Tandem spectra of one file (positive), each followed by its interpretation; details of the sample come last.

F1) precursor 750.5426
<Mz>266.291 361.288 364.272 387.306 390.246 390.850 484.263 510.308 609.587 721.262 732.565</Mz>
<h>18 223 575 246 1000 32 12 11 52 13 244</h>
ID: Tentatively the lipid PE 38:4 (C43H78NO8P, [M+H-H2O]+). Estimated probability 0.59. Eluted at 1223 s.
Fragment ions: m/z 387.306 C29H39+

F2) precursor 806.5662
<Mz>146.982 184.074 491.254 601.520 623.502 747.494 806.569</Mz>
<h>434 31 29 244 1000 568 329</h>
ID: Probably PC 36:3, C44H82NO8P, as [M+Na]+. Estimated probability 0.83. Eluted at 1176 s.
Fragment ions: m/z 146.982 C2H5NaO4P+; m/z 601.520 C39H69O4+; m/z 747.494 C41H73NaO8P+; m/z 806.569 C44H82NNaO8P+ (precursor)

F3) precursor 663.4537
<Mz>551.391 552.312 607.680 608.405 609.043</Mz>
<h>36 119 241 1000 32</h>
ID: The ion is C42H64O4P+. This scan alone may not settle the call. Eluted at 1273 s.

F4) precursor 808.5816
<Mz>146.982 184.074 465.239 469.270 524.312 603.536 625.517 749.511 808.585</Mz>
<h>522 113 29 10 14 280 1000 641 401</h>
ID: Tentative composition C44H84NNaO8P+. Likely class: Glycerophospholipids. Estimated probability 0.64. Eluted at 1267 s.
Fragment ions: m/z 146.982 C2H5NaO4P+; m/z 603.536 C39H71O4+; m/z 749.511 C41H75NaO8P+; m/z 808.585 C44H84NNaO8P+ (precursor)

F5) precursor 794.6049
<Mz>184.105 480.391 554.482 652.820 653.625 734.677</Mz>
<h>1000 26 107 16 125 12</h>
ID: Tentative composition C46H85NO7P+. Some main peaks are unassigned, so the spectrum may be mixed. Eluted at 1269 s.

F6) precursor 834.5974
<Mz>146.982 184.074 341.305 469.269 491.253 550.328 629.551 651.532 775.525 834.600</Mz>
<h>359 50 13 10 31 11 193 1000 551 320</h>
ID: Tentative composition C46H86NNaO8P+. Estimated probability 0.59. Eluted at 1294 s.
Fragment ions: m/z 146.982 C2H5NaO4P+; m/z 775.525 C43H77NaO8P+; m/z 834.600 C46H86NNaO8P+ (precursor)

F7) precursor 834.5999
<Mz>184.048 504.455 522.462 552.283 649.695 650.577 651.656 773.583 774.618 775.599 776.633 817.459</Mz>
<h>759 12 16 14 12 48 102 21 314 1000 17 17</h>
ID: Ion C48H85NO8P+, likely [M+H]+ of C48H84NO8P; structure open. This scan alone may not settle the call. Estimated probability 0.85. Eluted at 1192 s.
Fragment ions: m/z 775.599 C47H84O6P+

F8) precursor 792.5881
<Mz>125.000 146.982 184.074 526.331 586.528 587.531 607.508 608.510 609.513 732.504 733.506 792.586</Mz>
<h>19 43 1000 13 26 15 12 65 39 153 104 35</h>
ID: Probably PC O-38:6, C46H82NO7P, as [M+H]+. Estimated probability 0.90. Eluted at 1206 s.
Fragment ions: m/z 184.074 C5H15NO4P+; m/z 792.586 C46H83NO7P+ (precursor)

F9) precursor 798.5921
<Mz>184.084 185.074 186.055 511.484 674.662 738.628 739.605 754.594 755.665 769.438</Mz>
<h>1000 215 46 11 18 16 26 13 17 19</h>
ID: Tentative composition C45H83NO8P+. What was isolated is the M+2 isotope of that ion. Eluted at 1192 s.

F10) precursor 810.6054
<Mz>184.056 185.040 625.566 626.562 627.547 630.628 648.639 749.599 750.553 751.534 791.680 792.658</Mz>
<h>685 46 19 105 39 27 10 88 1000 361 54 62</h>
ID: Ion C46H85NO8P+, likely [M+H]+ of C46H84NO8P; structure open. Estimated probability 0.83. Eluted at 1271 s.
Fragment ions: m/z 626.562 C38H77NO3P+; m/z 750.553 C44H79O7P+•

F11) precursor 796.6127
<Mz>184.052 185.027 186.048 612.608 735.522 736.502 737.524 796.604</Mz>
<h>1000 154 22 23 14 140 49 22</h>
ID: Tentatively the lipid PC O-38:5 (C46H84NO7P, [M+H]+). What was isolated is the M+2 isotope of that ion. Estimated probability 0.55. Eluted at 1208 s.

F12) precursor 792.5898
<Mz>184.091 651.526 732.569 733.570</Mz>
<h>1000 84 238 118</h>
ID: Tentative composition C46H83NO7P+. This scan alone may not settle the call. Some main peaks are unassigned, so the spectrum may be mixed. Eluted at 1174 s.

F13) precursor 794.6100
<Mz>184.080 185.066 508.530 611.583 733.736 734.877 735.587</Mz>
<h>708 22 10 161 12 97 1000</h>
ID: Tentative composition C46H85NO7P+. This scan alone may not settle the call. Eluted at 1204 s.

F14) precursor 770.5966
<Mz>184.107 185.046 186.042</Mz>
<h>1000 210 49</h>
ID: Tentative composition C47H80NO7+. This scan alone may not settle the call. Some main peaks are unassigned, so the spectrum may be mixed. Eluted at 1203 s.

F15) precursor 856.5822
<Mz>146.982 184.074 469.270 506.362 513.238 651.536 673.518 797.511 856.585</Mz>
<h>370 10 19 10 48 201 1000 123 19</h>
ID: Tentatively the lipid PC 40:6 (C48H84NO8P, [M+Na]+). Estimated probability 0.61. Eluted at 1223 s.
Fragment ions: m/z 146.982 C2H5NaO4P+; m/z 513.238 C27H39NaO6P+; m/z 651.536 C43H71O4+; m/z 797.511 C45H75NaO8P+; m/z 856.585 C48H84NNaO8P+ (precursor)

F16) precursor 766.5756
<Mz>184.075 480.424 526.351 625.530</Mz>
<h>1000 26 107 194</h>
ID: The ion is C44H81NO7P+. Eluted at 1183 s.

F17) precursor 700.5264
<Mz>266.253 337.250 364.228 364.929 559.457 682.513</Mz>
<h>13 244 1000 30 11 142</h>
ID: Ion C39H75NO7P+, likely [M+H]+ of C39H74NO7P; structure open. This scan alone may not settle the call. Estimated probability 0.74. Eluted at 1237 s.
Fragment ions: m/z 337.250 C17H38O4P+; m/z 364.228 C24H30NO2+

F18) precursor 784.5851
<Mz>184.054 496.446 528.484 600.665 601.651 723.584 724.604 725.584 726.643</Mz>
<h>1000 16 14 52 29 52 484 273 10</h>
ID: Tentative composition C44H83NO8P+. This scan alone may not settle the call. Some main peaks are unassigned, so the spectrum may be mixed. Eluted at 1221 s.

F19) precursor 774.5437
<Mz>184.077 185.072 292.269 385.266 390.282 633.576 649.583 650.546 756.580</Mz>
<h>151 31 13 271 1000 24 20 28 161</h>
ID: Tentative composition C45H77NO7P+. Eluted at 1198 s.

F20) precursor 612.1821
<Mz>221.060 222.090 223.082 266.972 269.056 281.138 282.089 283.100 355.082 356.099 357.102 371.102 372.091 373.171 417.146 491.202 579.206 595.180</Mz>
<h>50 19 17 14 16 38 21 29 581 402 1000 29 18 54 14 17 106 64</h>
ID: Likely siloxane background ion. This scan alone may not settle the call. Estimated probability 0.93. Eluted at 1234 s.

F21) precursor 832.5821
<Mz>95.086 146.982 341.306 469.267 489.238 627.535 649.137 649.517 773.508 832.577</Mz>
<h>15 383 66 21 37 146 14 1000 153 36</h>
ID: Tentatively the lipid PC 38:4 (C46H84NO8P, [M+Na]+). Estimated probability 0.50. Eluted at 1246 s.
Fragment ions: m/z 146.982 C2H5NaO4P+; m/z 341.306 C21H41O3+; m/z 773.508 C43H75NaO8P+; m/z 832.577 C46H84NNaO8P+ (precursor)

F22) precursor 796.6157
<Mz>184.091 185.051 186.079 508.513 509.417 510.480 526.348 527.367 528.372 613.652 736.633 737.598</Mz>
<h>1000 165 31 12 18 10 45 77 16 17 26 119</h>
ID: Tentative composition C46H85NO7P+. What was isolated is the M+2 isotope of that ion. Eluted at 1294 s.

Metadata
Acquired on: LTQ Velos ETD
Sample metadata: method: LC-MS/MS lipidomics positive mode; run type: pooled QC
Project: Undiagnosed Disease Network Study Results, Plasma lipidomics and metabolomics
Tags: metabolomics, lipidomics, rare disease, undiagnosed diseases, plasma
